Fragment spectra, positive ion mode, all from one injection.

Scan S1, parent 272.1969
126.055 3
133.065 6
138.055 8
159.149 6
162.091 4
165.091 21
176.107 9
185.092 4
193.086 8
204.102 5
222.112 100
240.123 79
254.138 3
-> Tentative composition C13H26N3O3+. This scan alone may not settle the call. Much of the strong signal is not assigned to this ion. Retention 252 s.

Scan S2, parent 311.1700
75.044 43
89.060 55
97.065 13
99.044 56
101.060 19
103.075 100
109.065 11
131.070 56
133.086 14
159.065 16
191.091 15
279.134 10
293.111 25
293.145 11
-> Ion C13H27O8+, likely [M+H]+ of C13H26O8; structure open. Confidence 0.77. Retention 238 s.
Fragment ions: 191.091 C8H15O5+ (loss of C5H12O3); 159.065 C7H11O4+ (loss of C6H16O4); 133.086 C6H13O3+ (loss of C7H14O5); 131.070 C6H11O3+ (loss of C7H16O5); 109.065 C7H9O+; 103.075 C5H11O2+; 101.060 C5H9O2+; 99.044 C5H7O2+; 97.065 C6H9O+; 89.060 C4H9O2+; 75.044 C3H7O2+

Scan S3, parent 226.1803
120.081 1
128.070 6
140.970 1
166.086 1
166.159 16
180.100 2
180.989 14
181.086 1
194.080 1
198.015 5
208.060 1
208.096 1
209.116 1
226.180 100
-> Tentative composition C13H24NO2+. This scan alone may not settle the call. Confidence 0.83. Retention 239 s.
Fragment ions: 226.180 C13H24NO2+ (precursor); 166.159 C11H20N+ (loss of C2H4O2); 128.070 C6H10NO2+ (loss of C7H14); 120.081 C8H10N+ (loss of C5H14O2)

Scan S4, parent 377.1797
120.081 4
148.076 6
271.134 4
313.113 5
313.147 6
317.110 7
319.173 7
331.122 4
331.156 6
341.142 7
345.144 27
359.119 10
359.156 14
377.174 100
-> Low-mass fragments fit 120.081 C8H10N+. Retention 265 s.

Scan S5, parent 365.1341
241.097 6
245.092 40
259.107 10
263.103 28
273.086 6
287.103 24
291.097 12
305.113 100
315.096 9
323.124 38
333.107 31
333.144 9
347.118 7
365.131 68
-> Losses from the precursor: CH4O to 333.107, C2H2O to 323.124, C2H4O2 to 305.113. Tentative formulas, best first: C17H21N2O7+, score 0.60. If right, neutral C17H20N2O7, [M+H]+. Under C17H21N2O7+: fragments: 323.124 C15H19N2O6+, 315.096 C16H15N2O5+, 305.113 C15H17N2O5+, 291.097 C14H15N2O5+, 287.103 C15H15N2O4+, 273.086 C14H13N2O4+, 263.103 C13H15N2O4+, 259.107 C14H15N2O3+, 245.092 C13H13N2O3+, 241.097 C14H13N2O2+. Retention 262 s.

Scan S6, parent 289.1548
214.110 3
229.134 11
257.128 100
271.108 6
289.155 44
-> [M+H]+ of C16H20N2O3; best candidate, uncertain: COC(=O)c1ccc(C)cc1C1=NC(C)(C(C)C)C(=O)N1. Confidence 0.62. Retention 236 s.
Possible structures for C16H20N2O3 [M+H]+ (probability): COC(=O)c1ccc(C)cc1C1=NC(C)(C(C)C)C(=O)N1 0.62; Imazamethabenz methyl (meta), COC(=O)c1cc(C)ccc1C1=NC(C)(C(C)C)C(=O)N1 0.16; Rollipyrrole, C=CC1=C(C)C(=O)NC1(C=C1NC(=O)C(CC)=C1C)OC 0.06; CCC1=C(C)C(=O)NC1=Cc1[nH]c(C)c(C(=O)OC)c1C 0.04; none of these 0.12
Fragment ions: 289.155 C16H21N2O3+ (precursor); 257.128 C15H17N2O2+ (loss of CH4O); 229.134 C14H17N2O+ (loss of C2H4O2)

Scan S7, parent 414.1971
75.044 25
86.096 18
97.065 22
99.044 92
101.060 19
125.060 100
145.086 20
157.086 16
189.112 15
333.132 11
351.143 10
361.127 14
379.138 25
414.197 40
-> Ion C16H32NO11+, likely [M+NH4]+ of C16H28O11; structure open. Confidence 0.78. Retention 252 s.
Fragment ions: 414.197 C16H32NO11+ (precursor); 189.112 C9H17O4+; 157.086 C8H13O3+; 145.086 C7H13O3+; 125.060 C7H9O2+; 101.060 C5H9O2+; 99.044 C5H7O2+; 97.065 C6H9O+; 75.044 C3H7O2+

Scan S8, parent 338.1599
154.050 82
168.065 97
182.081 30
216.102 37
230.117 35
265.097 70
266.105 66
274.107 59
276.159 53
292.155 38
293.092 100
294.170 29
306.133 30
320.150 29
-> Losses from the precursor: H2O to 320.150, CH4O to 306.133, CO2 to 294.170, CH2O2 to 292.155. Low-mass fragments fit 168.065 C8H10NO3+, 154.050 C7H8NO3+. Retention 248 s.

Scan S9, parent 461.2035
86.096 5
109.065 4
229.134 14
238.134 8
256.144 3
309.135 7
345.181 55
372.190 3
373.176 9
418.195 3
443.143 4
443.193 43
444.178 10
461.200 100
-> Ion C22H29N4O7+, likely [M+H]+ of C22H28N4O7; structure open. Class: Pteridines and derivatives. Confidence 0.83. Retention 261 s.
Fragment ions: 461.200 C22H29N4O7+ (precursor); 443.193 C22H27N4O6+ (loss of H2O); 373.176 C20H25N2O5+ (loss of C2H4N2O2); 345.181 C19H25N2O4+ (loss of C3H4N2O3); 256.144 C15H18N3O+; 238.134 C15H16N3+; 229.134 C14H17N2O+; 109.065 C7H9O+; 86.096 C5H12N+

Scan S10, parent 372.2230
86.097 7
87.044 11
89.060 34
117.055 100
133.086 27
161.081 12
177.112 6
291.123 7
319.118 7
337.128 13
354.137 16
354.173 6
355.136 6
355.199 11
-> [M+NH4]+ of C15H30O9; best candidate, uncertain: COC(=O)COCCOCCOCCOCCOCCOCCO. Class: Carboxylic acids and derivatives. Confidence 0.70. Retention 247 s.
Possible structures for C15H30O9 [M+NH4]+ (probability): COC(=O)COCCOCCOCCOCCOCCOCCO 0.70; O=C(O)CCOCCOCCOCCOCCOCCOCCO 0.05; none of these 0.25
Fragment ions: 177.112 C8H17O4+ (loss of C7H17NO5); 161.081 C7H13O4+; 133.086 C6H13O3+; 117.055 C5H9O3+; 89.060 C4H9O2+; 87.044 C4H7O2+

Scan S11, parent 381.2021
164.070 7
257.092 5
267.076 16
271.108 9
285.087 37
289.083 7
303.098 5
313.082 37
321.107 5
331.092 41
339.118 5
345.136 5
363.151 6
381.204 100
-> Unknown. Retention 242 s.

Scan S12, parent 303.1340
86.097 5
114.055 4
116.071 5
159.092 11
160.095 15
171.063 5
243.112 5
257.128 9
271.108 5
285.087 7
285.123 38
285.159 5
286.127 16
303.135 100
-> Ion C16H19N2O4+, likely [M+H]+ of C16H18N2O4; structure open. Confidence 0.78. Retention 251 s.
Fragment ions: 303.135 C16H19N2O4+ (precursor); 285.123 C16H17N2O3+ (loss of H2O); 271.108 C15H15N2O3+ (loss of CH4O); 257.128 C15H17N2O2+ (loss of CH2O2); 243.112 C14H15N2O2+ (loss of C2H4O2); 159.092 C10H11N2+ (loss of C6H8O4); 116.071 C5H10NO2+ (loss of C11H9NO2); 114.055 C5H8NO2+ (loss of C11H11NO2); 86.097 C5H12N+

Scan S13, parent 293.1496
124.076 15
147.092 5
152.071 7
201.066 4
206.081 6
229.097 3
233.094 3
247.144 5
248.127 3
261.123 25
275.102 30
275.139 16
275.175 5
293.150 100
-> Tentative composition C15H21N2O4+. Confidence 0.58. Retention 242 s.
Fragment ions: 293.150 C15H21N2O4+ (precursor); 275.139 C15H19N2O3+ (loss of H2O); 261.123 C14H17N2O3+ (loss of CH4O); 248.127 C14H18NO3+ (loss of CH3NO); 247.144 C14H19N2O2+ (loss of CH2O2); 229.097 C13H13N2O2+ (loss of C2H8O2); 206.081 C11H12NO3+ (loss of C4H9NO); 152.071 C8H10NO2+ (loss of C7H11NO2); 147.092 C9H11N2+ (loss of C6H10O4); 124.076 C7H10NO+ (loss of C8H11NO3)

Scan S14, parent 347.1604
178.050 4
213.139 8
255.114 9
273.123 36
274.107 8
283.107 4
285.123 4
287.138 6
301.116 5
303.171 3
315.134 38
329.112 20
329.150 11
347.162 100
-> Ion C18H23N2O5+, likely [M+H]+ of C18H22N2O5; structure open. Confidence 0.78. Retention 242 s.
Fragment ions: 347.162 C18H23N2O5+ (precursor); 329.150 C18H21N2O4+ (loss of H2O); 315.134 C17H19N2O4+ (loss of CH4O); 287.138 C16H19N2O3+ (loss of C2H4O2); 285.123 C16H17N2O3+ (loss of C2H6O2); 283.107 C16H15N2O3+ (loss of C2H8O2); 274.107 C15H16NO4+ (loss of C3H7NO); 273.123 C15H17N2O3+ (loss of C3H6O2); 213.139 C14H17N2+ (loss of C4H6O5); 178.050 C9H8NO3+ (loss of C9H15NO2)

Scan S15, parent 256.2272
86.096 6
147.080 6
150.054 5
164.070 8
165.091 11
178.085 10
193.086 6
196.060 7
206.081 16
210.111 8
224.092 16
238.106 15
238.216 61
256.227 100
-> The ion is C15H30NO2+. Retention 234 s.

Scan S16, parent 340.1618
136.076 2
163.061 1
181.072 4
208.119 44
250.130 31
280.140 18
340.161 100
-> Losses from the precursor: C2H4O2 to 280.140, C5H8O4 to 208.119. Low-mass fragments fit 136.076 C8H10NO+. Retention 264 s.

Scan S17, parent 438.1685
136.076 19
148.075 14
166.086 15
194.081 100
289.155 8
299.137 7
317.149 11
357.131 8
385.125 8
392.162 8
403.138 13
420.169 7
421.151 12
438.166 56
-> Low-mass fragments fit 166.086 C9H12NO2+, 136.076 C8H10NO+. Retention 246 s.

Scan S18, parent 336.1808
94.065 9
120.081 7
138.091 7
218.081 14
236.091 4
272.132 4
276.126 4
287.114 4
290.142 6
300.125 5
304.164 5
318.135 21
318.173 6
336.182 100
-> Tentative composition C18H26NO5+. Retention 266 s.

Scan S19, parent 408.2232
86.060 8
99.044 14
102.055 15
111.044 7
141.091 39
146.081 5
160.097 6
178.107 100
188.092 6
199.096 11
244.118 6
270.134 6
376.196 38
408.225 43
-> Tentative composition C18H34NO9+. Confidence 0.59. Retention 260 s.
Fragment ions: 408.225 C18H34NO9+ (precursor); 376.196 C17H30NO8+ (loss of CH4O); 244.118 C11H18NO5+ (loss of C7H16O4); 199.096 C10H15O4+; 188.092 C8H14NO4+; 178.107 C7H16NO4+; 160.097 C7H14NO3+; 146.081 C6H12NO3+; 141.091 C8H13O2+; 111.044 C6H7O2+; 102.055 C4H8NO2+; 99.044 C5H7O2+; 86.060 C4H8NO+

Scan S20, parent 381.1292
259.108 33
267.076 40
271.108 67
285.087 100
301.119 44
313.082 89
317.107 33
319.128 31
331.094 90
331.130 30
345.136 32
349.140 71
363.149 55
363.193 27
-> Ion C17H21N2O8+, likely [M+H]+ of C17H20N2O8; structure open. This scan alone may not settle the call. Confidence 0.82. Retention 250 s.
Fragment ions: 313.082 C16H13N2O5+ (loss of CH8O3); 301.119 C16H17N2O4+ (loss of CH4O4); 285.087 C15H13N2O4+ (loss of C2H8O4); 271.108 C15H15N2O3+ (loss of C2H6O5); 267.076 C15H11N2O3+ (loss of C2H10O5); 259.108 C14H15N2O3+ (loss of C3H6O5)

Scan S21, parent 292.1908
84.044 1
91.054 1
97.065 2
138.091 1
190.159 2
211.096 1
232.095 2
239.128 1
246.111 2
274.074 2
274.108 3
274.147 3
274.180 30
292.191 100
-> Ion C17H26NO3+, likely [M+H]+ of C17H25NO3; structure open. Confidence 0.82. Retention 254 s.
Fragment ions: 292.191 C17H26NO3+ (precursor); 274.180 C17H24NO2+ (loss of H2O); 190.159 C13H20N+ (loss of C4H6O3); 138.091 C8H12NO+ (loss of C9H14O2); 97.065 C6H9O+ (loss of C11H17NO2); 91.054 C7H7+; 84.044 C4H6NO+

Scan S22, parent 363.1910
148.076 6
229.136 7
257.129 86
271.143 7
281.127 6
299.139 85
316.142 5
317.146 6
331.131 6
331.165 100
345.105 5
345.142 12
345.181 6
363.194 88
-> Losses from the precursor: CH4O to 331.165. Tentative formulas, best first: C19H27N2O5+, score 0.71. If right, neutral C19H26N2O5, [M+H]+. Under C19H27N2O5+: fragments: 345.181 C19H25N2O4+, 331.165 C18H23N2O4+, 299.139 C17H19N2O3+, 257.129 C15H17N2O2+, 148.076 C9H10NO+. Retention 240 s.

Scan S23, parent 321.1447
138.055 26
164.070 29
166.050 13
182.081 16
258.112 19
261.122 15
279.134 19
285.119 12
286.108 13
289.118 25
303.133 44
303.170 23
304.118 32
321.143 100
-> The ion is C16H21N2O5+. Confidence 0.98. Retention 263 s.
Fragment ions: 321.143 C16H21N2O5+ (precursor); 304.118 C16H18NO5+ (loss of NH3); 289.118 C15H17N2O4+ (loss of CH4O); 286.108 C16H16NO4+ (loss of H2O + NH3); 279.134 C14H19N2O4+ (loss of C2H2O); 258.112 C15H16NO3+ (loss of CH5NO2); 182.081 C9H12NO3+ (loss of C7H9NO2); 166.050 C8H8NO3+ (loss of C8H13NO2); 164.070 C9H10NO2+ (loss of C7H11NO3); 138.055 C7H8NO2+ (loss of C9H13NO3)

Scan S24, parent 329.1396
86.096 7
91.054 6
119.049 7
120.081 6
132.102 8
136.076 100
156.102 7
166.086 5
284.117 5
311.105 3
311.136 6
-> Low-mass fragments fit 136.076 C8H10NO+, 132.102 C6H14NO2+, 120.081 C8H10N+, 91.054 C7H7+, 86.096 C5H12N+. Retention 240 s.

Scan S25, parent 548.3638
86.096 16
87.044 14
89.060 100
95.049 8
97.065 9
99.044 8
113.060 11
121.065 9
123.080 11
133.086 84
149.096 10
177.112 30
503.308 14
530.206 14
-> Ion C24H54NO12+, likely [M+NH4]+ of C24H50O12; structure open. This scan alone may not settle the call. Confidence 0.88. Retention 258 s.
Possible structures for C24H50O12 [M+NH4]+ (probability): CCOCCOCCOCCOCCOCCOCCOCCOCCOCCOCCOCCO (in silico) 0.07; OCCOCCOCCOCCOCCCCOCCOCCOCCOCCOCCOCCO (in silico) 0.03; none of these 0.90
Fragment ions: 177.112 C8H17O4+; 149.096 C10H13O+; 133.086 C6H13O3+; 123.080 C8H11O+; 121.065 C8H9O+; 113.060 C6H9O2+; 99.044 C5H7O2+; 97.065 C6H9O+; 95.049 C6H7O+; 89.060 C4H9O2+; 87.044 C4H7O2+

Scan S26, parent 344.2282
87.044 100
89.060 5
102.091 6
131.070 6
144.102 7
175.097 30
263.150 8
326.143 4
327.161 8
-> [M+NH4]+ of C14H30O8; best candidate, uncertain: heptaethylene glycol, OCCOCCOCCOCCOCCOCCOCCO. Confidence 0.66. Retention 243 s.
Possible structures for C14H30O8 [M+NH4]+ (probability): heptaethylene glycol, OCCOCCOCCOCCOCCOCCOCCO 0.66; none of these 0.34
Fragment ions: 263.150 C12H23O6+ (loss of C2H11NO2); 175.097 C8H15O4+ (loss of C6H19NO4); 131.070 C6H11O3+; 89.060 C4H9O2+; 87.044 C4H7O2+

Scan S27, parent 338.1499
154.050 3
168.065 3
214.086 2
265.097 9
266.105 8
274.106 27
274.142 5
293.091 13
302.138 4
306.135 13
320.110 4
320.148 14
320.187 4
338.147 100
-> Losses from the precursor: C2H7N to 293.091. Low-mass fragments fit 168.065 C8H10NO3+, 154.050 C7H8NO3+. Retention 250 s.

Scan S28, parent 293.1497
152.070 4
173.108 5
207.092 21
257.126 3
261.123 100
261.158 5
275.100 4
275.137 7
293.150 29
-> Ion C15H21N2O4+, likely [M+H]+ of C15H20N2O4; structure open. Confidence 0.73. Retention 267 s.
Fragment ions: 293.150 C15H21N2O4+ (precursor); 261.123 C14H17N2O3+ (loss of CH4O); 207.092 C14H11N2+ (loss of CH10O4); 173.108 C11H13N2+ (loss of C4H8O4)

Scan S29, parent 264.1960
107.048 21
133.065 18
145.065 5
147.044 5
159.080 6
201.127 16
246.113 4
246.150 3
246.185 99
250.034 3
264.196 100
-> The ion is C16H26NO2+. This scan alone may not settle the call. Confidence 0.96. Retention 260 s.
Fragment ions: 264.196 C16H26NO2+ (precursor); 246.185 C16H24NO+ (loss of H2O); 201.127 C14H17O+ (loss of C2H9NO); 145.065 C10H9O+ (loss of C6H17NO); 133.065 C9H9O+ (loss of C7H17NO)

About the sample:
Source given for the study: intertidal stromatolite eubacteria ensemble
Mass spectrometer: Q Exactive
Preparation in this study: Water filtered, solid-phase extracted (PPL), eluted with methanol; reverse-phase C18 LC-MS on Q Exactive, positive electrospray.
Run details: setting: stromatolite barrage pool; material: pool water (dissolved organic matter); site: S10; method: C18 reverse phase, positive ESI, Q Exactive
Title: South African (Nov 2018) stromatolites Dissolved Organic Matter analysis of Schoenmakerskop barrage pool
